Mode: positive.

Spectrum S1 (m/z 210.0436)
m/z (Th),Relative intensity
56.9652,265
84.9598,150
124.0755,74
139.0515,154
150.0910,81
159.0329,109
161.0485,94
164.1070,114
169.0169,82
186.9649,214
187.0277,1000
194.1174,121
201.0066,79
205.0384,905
Probably not a sample metabolite as such: calcium adduct ion, CaC8H12NO3+. Retention time: 0.7 min.

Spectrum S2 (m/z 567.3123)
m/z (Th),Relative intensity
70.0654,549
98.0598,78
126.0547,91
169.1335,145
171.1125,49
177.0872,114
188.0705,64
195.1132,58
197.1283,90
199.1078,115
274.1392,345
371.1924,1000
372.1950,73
Small ions: 169.1335 C9H17N2O+, 70.0654 C4H8N+. Retention time: 1.0 min.

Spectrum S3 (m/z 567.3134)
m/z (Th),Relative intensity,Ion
70.0654,698,C4H8N+
98.0597,53,C5H8NO+
98.9928,48,
126.0547,163,C6H8NO2+
169.1332,170,C9H17N2O+
171.1129,62,C8H15N2O2+
177.0873,70,
180.0442,48,
197.1293,60,C10H17N2O2+
199.1078,199,C9H15N2O3+
274.1387,270,C11H20N3O5+
371.1934,1000,
372.1944,78,
451.9250,52,
Tentative composition C26H43N6O8+. This ion alone may not settle the call. Retention time: 1.7 min.

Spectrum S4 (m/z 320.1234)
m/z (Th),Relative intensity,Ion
70.0653,198,C4H8N+
86.0964,154,C5H12N+
88.0392,122,C3H6NO2+
130.0649,298,C9H8N+ (loss of C6H10N2O5)
132.0807,119,C9H10N+ (loss of C6H8N2O5)
143.0450,134,C5H7N2O3+ (loss of C10H11NO2)
146.0598,130,C9H8NO+ (loss of C6H10N2O4)
173.0920,127,C7H13N2O3+ (loss of C8H5NO2)
188.0705,1000,C11H10NO2+ (loss of C4H8N2O3)
205.0969,239,C11H13N2O2+ (loss of C4H5NO3)
274.1180,129,C14H16N3O3+ (loss of CH2O2)
277.1294,153,
302.1175,142,
303.1427,151,
Likely aspartyltryptophan, NC(CC(=O)O)C(=O)NC(Cc1c[nH]c2ccccc12)C(=O)O or a close isomer (C15H17N3O5, [M+H]+). Retention time: 2.0 min.
Candidates for C15H17N3O5 [M+H]+, with the chance of each: aspartyltryptophan, NC(CC(=O)O)C(=O)NC(Cc1c[nH]c2ccccc12)C(=O)O 0.70 | NC(CC(=O)NC(Cc1c[nH]c2ccccc12)C(=O)O)C(=O)O 0.03 | not listed 0.27

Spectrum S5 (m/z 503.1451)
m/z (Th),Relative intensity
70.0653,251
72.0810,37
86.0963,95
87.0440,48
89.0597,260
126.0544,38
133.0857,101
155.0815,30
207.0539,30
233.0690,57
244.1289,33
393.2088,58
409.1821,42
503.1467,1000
Small ions: 155.0815 C7H11N2O2+, 89.0597 C4H9O2+, 87.0440 C4H7O2+, 86.0963 C5H12N+, 72.0810 C4H10N+, 70.0653 C4H8N+. Retention time: 2.0 min.

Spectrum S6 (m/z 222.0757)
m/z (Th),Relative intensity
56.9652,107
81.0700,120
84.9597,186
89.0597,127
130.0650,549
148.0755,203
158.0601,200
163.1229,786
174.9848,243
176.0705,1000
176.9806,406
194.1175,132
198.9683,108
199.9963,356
The ion is C11H12NO4+. This scan alone may not settle the call. Retention time: 2.1 min.

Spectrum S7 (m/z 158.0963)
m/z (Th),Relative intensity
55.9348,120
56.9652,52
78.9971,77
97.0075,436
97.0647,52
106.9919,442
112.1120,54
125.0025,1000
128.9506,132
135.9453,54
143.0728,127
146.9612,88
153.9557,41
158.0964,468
The ion is C11H12N+. Possibly formed in the source. Much of the strong signal is not assigned to this ion. Retention time: 2.3 min.

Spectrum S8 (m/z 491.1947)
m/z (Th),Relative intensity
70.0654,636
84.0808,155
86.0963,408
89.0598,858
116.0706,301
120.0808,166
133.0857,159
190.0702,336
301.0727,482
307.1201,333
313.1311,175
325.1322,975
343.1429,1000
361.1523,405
Small ions: 120.0808 C8H10N+, 116.0706 C5H10NO2+, 89.0598 C4H9O2+, 86.0963 C5H12N+, 84.0808 C5H10N+, 70.0654 C4H8N+. Retention time: 2.3 min.

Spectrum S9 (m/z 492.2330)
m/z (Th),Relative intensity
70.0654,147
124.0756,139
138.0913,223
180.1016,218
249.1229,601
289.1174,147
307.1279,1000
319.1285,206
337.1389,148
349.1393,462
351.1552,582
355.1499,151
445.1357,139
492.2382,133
Small ions: 138.0913 C8H12NO+, 124.0756 C7H10NO+, 70.0654 C4H8N+. Ranked ion formulas (unconfirmed): C24H34N3O8+ (score 0.41, explains 89%). Retention time: 2.5 min.

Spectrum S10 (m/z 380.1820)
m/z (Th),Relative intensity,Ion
72.0810,249,C4H10N+
120.0808,190,C8H10N+
127.0865,107,C6H11N2O+
142.0863,110,C7H12NO2+
166.0863,154,C9H12NO2+
169.0971,66,C8H13N2O2+
187.1077,1000,C8H15N2O3+ (loss of C10H11NO3)
188.1111,36,
215.1028,138,C9H15N2O4+ (loss of C9H11NO2)
Tentatively Asp-Val-Phe, CC(C)C(NC(=O)C(N)CC(=O)O)C(=O)NC(Cc1ccccc1)C(=O)O or a related isomer (C18H25N3O6, [M+H]+). Class: Polypeptides. Retention time: 2.6 min.
Candidates for C18H25N3O6 [M+H]+, with the chance of each: Asp-Val-Phe, CC(C)C(NC(=O)C(N)CC(=O)O)C(=O)NC(Cc1ccccc1)C(=O)O 0.68 | not listed 0.32

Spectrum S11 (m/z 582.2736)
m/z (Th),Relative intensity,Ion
70.0654,181,C4H8N+
86.0965,180,C5H12N+
89.0597,151,
116.0707,190,C5H10NO2+
120.0809,302,C8H10N+
126.0550,242,C6H8NO2+
133.0857,80,
204.0868,95,
220.0603,61,C11H10NO4+
437.2359,196,
495.2410,522,
504.2798,102,C29H38N5OS+ (loss of CH2O4)
520.2748,140,C29H38N5O2S+ (loss of CH2O3)
582.2727,1000,C30H40N5O5S+ precursor
Tentative composition C30H40N5O5S+. Retention time: 2.7 min.

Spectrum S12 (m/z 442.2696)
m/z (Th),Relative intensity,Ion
59.0495,96,C3H7O+
70.0655,111,C4H8N+
73.0287,361,C3H5O2+
86.0966,81,C5H12N+
87.0441,224,C4H7O2+
89.0597,1000,
103.0390,127,C4H7O3+
103.0754,63,C5H11O2+
115.0753,83,C6H11O2+
117.0546,89,C5H9O3+
133.0859,468,
177.1117,74,
206.1178,62,C12H16NO2+
293.1434,206,
Likely formula C25H35N3O4 ([M+H]+, ion C25H36N3O4+). Class: Phenols. This scan alone may not settle the call. Retention time: 2.9 min.
Candidates for C25H35N3O4 [M+H]+, with the chance of each: NCCCCN(CCCNC(=O)CCc1ccc(O)cc1)C(=O)CCc1ccc(O)cc1 (in silico) 0.13 | O=C(CCc1ccc(O)cc1)NCCCCNCCCNC(=O)CCc1ccc(O)cc1 (in silico) 0.03 | not listed 0.84

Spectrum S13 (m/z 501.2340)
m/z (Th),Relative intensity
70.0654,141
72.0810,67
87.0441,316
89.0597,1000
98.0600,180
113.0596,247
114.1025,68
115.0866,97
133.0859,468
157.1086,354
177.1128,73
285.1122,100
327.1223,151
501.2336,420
Small ions: 115.0866 C5H11N2O+, 113.0596 C6H9O2+, 98.0600 C5H8NO+, 89.0597 C4H9O2+, 87.0441 C4H7O2+, 72.0810 C4H10N+, 70.0654 C4H8N+. Retention time: 3.3 min.

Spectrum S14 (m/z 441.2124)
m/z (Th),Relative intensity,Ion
55.0547,57,C4H7+
72.0810,69,C4H10N+
97.0760,249,C5H9N2+
98.0600,597,C5H8NO+
114.1025,118,C5H12N3+
115.0865,185,C5H11N2O+
140.0817,57,C6H10N3O+
157.1084,267,C6H13N4O+
225.0910,391,C15H13O2+
267.1011,204,C17H15O3+ (loss of C6H14N4O2)
285.1115,181,C17H17O4+ (loss of C6H12N4O)
406.2174,142,
406.7189,84,
441.2130,1000,C23H29N4O5+ precursor
Likely formula C23H28N4O5 ([M+H]+, ion C23H29N4O5+). Retention time: 3.3 min.
Candidates for C23H28N4O5 [M+H]+, with the chance of each: N=C(N)NCCCCNC(=O)C1c2cc(CCC(=O)O)ccc2OC1c1ccc(O)cc1 (in silico) 0.13 | N=C(N)NCCCCNC(=O)C1C(c2ccc(O)cc2)C(C(=O)O)C1c1ccc(O)cc1 (in silico) 0.03 | not listed 0.84

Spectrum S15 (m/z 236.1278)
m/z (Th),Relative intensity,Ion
56.9652,100,
93.0573,75,
108.0443,69,C6H6NO+ (loss of C7H12O2)
120.0807,1000,C8H10N+ (loss of C5H8O3)
156.0115,95,
161.0472,506,C9H7NO2+•
166.0862,505,C9H12NO2+ (loss of C4H6O)
170.0522,285,
193.0280,859,
202.0332,546,
203.0467,75,
212.0338,77,
212.9643,171,
230.0449,135,
Tentatively Phe-C4:0, CCCC(=O)NC(Cc1ccccc1)C(=O)O (C13H17NO3, [M+H]+). Class: Carboxylic acids and derivatives. Retention time: 3.6 min.
Candidates for C13H17NO3 [M+H]+, with the chance of each: Phe-C4:0, CCCC(=O)NC(Cc1ccccc1)C(=O)O 0.51 | 2-(2-methylpropanoylamino)-3-phenylpropanoic acid, CC(C)C(=O)NC(Cc1ccccc1)C(=O)O 0.08 | not listed 0.41

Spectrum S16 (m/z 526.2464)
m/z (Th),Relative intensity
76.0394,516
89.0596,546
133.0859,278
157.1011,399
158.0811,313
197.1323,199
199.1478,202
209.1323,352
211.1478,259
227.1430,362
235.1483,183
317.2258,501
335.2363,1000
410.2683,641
Small ions: 158.0811 C7H12NO3+, 157.1011 C12H13+, 89.0596 C4H9O2+, 76.0394 C2H6NO2+. Ranked ion formulas (unconfirmed): C26H42NO6P2+ (score 0.19, explains 100%). Retention time: 3.8 min.

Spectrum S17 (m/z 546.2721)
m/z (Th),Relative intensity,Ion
76.0395,496,C2H6NO2+
87.0441,229,C4H7O2+
89.0596,1000,C4H9O2+
133.0859,430,
158.0811,297,C7H12NO3+
159.1166,182,C12H15+
177.1122,140,C8H17O4+
199.1480,166,C15H19+
209.1323,318,C16H17+
213.1637,199,C16H21+
227.1431,237,C16H19O+
319.2416,433,C24H31+
337.2521,719,C24H33O+
412.2844,800,
Tentatively CC(CCC(=O)NCC(=O)O)C1CCC2C3C(O)CC4CC(OS(=O)(=O)O)CCC4(C)C3CC(O)C12C or a related isomer (C26H43NO9S, [M+H]+). Retention time: 3.8 min.
Candidates for C26H43NO9S [M+H]+, with the chance of each: CC(CCC(=O)NCC(=O)O)C1CCC2C3C(O)CC4CC(OS(=O)(=O)O)CCC4(C)C3CC(O)C12C 0.13 | CC(CCC(=O)NCC(=O)O)C1CCC2C3C(OS(=O)(=O)O)CC4CC(O)CCC4(C)C3CC(O)C12C 0.04 | not listed 0.83

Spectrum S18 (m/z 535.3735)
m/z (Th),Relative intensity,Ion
73.0286,189,C3H5O2+
84.0808,621,C5H10N+
87.0441,492,C4H7O2+
89.0597,1000,
103.0388,113,C4H7O3+
115.0753,95,C6H11O2+
129.1021,487,C6H13N2O+
130.0862,354,C6H12NO2+
133.0858,524,
147.1126,305,C6H15N2O2+
177.1121,180,
243.1380,103,C16H19O2+
517.3654,146,C30H49N2O5+ (loss of H2O)
535.3743,999,C30H51N2O6+ precursor
Likely formula C30H50N2O6 ([M+H]+, ion C30H51N2O6+). Retention time: 3.9 min.
Candidates for C30H50N2O6 [M+H]+, with the chance of each: CC(CCC(=O)NC(CCCCN)C(=O)O)C1CCC2C3C(=O)CC4CC(O)CCC4(C)C3CC(O)C12C (in silico) 0.12 | not listed 0.88

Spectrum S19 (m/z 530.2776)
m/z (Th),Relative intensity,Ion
76.0395,317,C2H6NO2+
89.0597,396,C4H9O2+
103.0754,131,C5H11O2+
133.0859,196,
135.1168,150,C10H15+
158.0813,146,C7H12NO3+
161.1324,130,C12H17+
211.1482,178,C16H19+
215.1794,241,C16H23+
229.1590,154,C16H21O+
321.2573,234,C24H33+
339.2684,359,C24H35O+ (loss of C2H9NO7S)
414.3003,1000,
415.3040,133,
The ion is C26H44NO8S+. Class: Steroids and steroid derivatives. Retention time: 4.1 min.

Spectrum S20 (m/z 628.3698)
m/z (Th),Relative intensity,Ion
73.0285,173,C3H5O2+
76.0395,193,C2H6NO2+
87.0441,240,C4H7O2+
89.0597,789,C4H9O2+
133.0858,372,
158.0810,156,C7H12NO3+
209.1325,171,C16H17+
213.1633,146,C16H21+
227.1432,166,C16H19O+
319.2415,264,C24H31+
337.2521,509,C24H33O+
412.2847,1000,
413.2865,132,
430.2952,305,C26H40NO4+ (loss of C6H14O7)
Likely formula C32H53NO11 ([M+H]+, ion C32H54NO11+). Class: Steroids and steroid derivatives. Retention time: 4.2 min.
Candidates for C32H53NO11 [M+H]+, with the chance of each: CC(CCC(=O)NCC(=O)O)C1CCC2C3C(O)CC4CC(OC5OC(CO)C(O)C(O)C5O)CCC4(C)C3CC(O)C12C (in silico) 0.08 | CC(CCC(=O)NCC(=O)O)C1CCC2C3C(O)CC4CC(O)CCC4(C)C3CC(OC3OC(CO)C(O)C(O)C3O)C12C (in silico) 0.03 | not listed 0.89

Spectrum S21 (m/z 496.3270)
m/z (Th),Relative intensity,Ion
60.0448,184,C2H6NO+
73.0287,324,C3H5O2+
81.0700,186,C6H9+
87.0441,182,C4H7O2+
89.0597,1000,
106.0499,946,C3H8NO3+
133.0859,469,
177.1126,182,
209.1325,313,C16H17+
227.1432,206,C16H19O+
319.2418,412,C24H31+ (loss of C3H15NO7)
337.2523,825,C24H33O+ (loss of C3H13NO6)
442.2952,892,C27H40NO4+ (loss of 3 H2O)
460.3064,173,C27H42NO5+ (loss of 2 H2O)
Likely Ser-CA, CC(CCC(=O)NC(CO)C(=O)O)C1CCC2C3C(O)CC4CC(O)CCC4(C)C3CC(O)C12C or a close isomer (C27H45NO7, [M+H]+). Class: Steroids and steroid derivatives. Retention time: 4.3 min.
Candidates for C27H45NO7 [M+H]+, with the chance of each: Ser-CA, CC(CCC(=O)NC(CO)C(=O)O)C1CCC2C3C(O)CC4CC(O)CCC4(C)C3CC(O)C12C 0.34 | not listed 0.66

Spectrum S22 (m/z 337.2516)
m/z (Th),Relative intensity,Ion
81.0700,97,C6H9+
85.0649,81,C5H9O+
95.0855,112,C7H11+
101.0597,316,
155.0315,145,
183.1168,77,C14H15+ (loss of C10H18O)
209.1325,1000,C16H17+ (loss of C8H16O)
223.1483,88,C17H19+ (loss of C7H14O)
227.1432,471,C16H19O+ (loss of C8H14)
277.1408,113,
291.1190,75,
293.2266,80,C22H29+ (loss of C2H4O)
319.2419,544,C24H31+ (loss of H2O)
337.2528,867,C24H33O+ precursor
Tentative composition C24H33O+. Possibly formed in the source. Retention time: 4.5 min.

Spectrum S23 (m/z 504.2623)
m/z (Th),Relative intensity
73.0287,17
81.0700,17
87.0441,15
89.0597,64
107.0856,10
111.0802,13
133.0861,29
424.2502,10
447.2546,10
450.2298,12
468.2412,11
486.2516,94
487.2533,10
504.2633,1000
Mass differences fit H2O to 486.2516, 2 H2O to 468.2412, 3 H2O to 450.2298. Ranked ion formulas (unconfirmed): C24H42NO8S+ (score 0.52, explains 92%). Top candidate: [M+H]+ of C24H41NO8S. If C24H42NO8S+: peaks explained: 486.2516 C24H40NO7S+, 468.2412 C24H38NO6S+, 450.2298 C24H36NO5S+, 424.2502 C23H38NO4S+, 111.0802 C7H11O+, 107.0856 C8H11+, 89.0597 C4H9O2+, 87.0441 C4H7O2+, 81.0700 C6H9+, 73.0287 C3H5O2+. Retention time: 4.5 min.

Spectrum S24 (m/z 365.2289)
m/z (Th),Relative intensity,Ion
67.0545,182,C5H7+
71.0495,69,C4H7O+
81.0700,138,C6H9+
85.0648,104,C5H9O+
93.0699,169,C7H9+
95.0854,154,C7H11+
107.0854,163,C8H11+
109.1012,297,C8H13+
111.0803,91,C7H11O+
121.1011,81,C9H13+
123.1168,78,C9H15+
149.1324,233,C11H17+
167.1431,127,C11H19O+ (loss of C8H15NaO4)
365.2306,1000,C19H34NaO5+ precursor
Tentative composition C19H34NaO5+. Possibly formed in the source. Retention time: 4.5 min.

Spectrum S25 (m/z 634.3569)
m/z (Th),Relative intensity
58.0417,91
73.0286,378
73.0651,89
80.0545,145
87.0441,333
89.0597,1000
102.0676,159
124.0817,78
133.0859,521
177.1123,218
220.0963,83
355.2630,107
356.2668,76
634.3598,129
Small ions: 89.0597 C4H9O2+, 87.0441 C4H7O2+, 73.0651 C4H9O+, 73.0286 C3H5O2+. Ranked ion formulas (unconfirmed): C34H52NO10+ (score 0.48, explains 85%). Retention time: 4.5 min.

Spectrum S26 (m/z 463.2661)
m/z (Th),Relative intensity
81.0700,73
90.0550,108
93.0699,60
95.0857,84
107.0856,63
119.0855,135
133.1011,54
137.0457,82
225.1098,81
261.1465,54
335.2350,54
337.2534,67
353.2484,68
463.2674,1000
Small ions: 119.0855 C9H11+, 107.0856 C8H11+, 95.0857 C7H11+, 93.0699 C7H9+, 90.0550 C3H8NO2+, 81.0700 C6H9+. Retention time: 4.6 min.

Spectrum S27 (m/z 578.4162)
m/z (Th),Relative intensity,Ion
73.0286,316,C3H5O2+
84.0809,982,C5H10N+
89.0597,756,
95.0492,750,C6H7O+
130.0862,534,C6H12NO2+
133.0860,457,
141.1021,669,C7H13N2O+
143.0856,1000,C11H11+
147.1127,653,C6H15N2O2+
159.1170,385,C12H15+
183.1168,252,C14H15+
201.1273,964,C14H17O+
204.1344,661,C8H18N3O3+
578.4167,437,C32H56N3O6+ precursor
Likely formula C32H55N3O6 ([M+H]+, ion C32H56N3O6+). Retention time: 4.7 min.
Candidates for C32H55N3O6 [M+H]+, with the chance of each: CC(CCC(=O)NCC(=O)NC(CCCCN)C(=O)O)C1CCC2C3CCC4CC(O)CCC4(C)C3CC(O)C12C 0.39 | CC(CCC(=O)NC(CCCCN)C(=O)NCC(=O)O)C1CCC2C3CCC4CC(O)CCC4(C)C3CC(O)C12C (in silico) 0.03 | not listed 0.58

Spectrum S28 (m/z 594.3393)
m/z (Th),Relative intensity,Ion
73.0286,153,C3H5O2+
81.0700,111,C6H9+
87.0441,218,C4H7O2+
89.0597,733,
95.0857,101,C7H11+
107.0854,97,C8H11+
133.0858,342,
164.0708,229,C9H10NO2+
177.1119,99,
202.2165,112,C12H28NO+
204.0634,96,C9H11NNaO3+
313.1550,97,C21H22NaO+
413.2660,189,C24H38NaO4+ (loss of C9H11NO3)
594.3406,1000,C33H49NNaO7+ precursor
Tentative composition C33H49NNaO7+. This ion alone may not settle the call. Retention time: 4.8 min.

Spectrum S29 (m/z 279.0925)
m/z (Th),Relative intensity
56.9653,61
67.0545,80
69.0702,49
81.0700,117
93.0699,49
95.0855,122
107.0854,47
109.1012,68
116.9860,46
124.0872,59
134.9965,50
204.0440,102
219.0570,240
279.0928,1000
Tentative composition C18H16OP+. This scan alone may not settle the call. Retention time: 4.8 min.

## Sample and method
Organism: Homo sapiens
Acquired on: Q Exactive
Study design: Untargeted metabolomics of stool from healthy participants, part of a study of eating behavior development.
Material: stool
Extract: ethanol-water (9:1)
Clinical group: healthy
Method: C18 RP-UHPLC, Q Exactive, positive mode
Project: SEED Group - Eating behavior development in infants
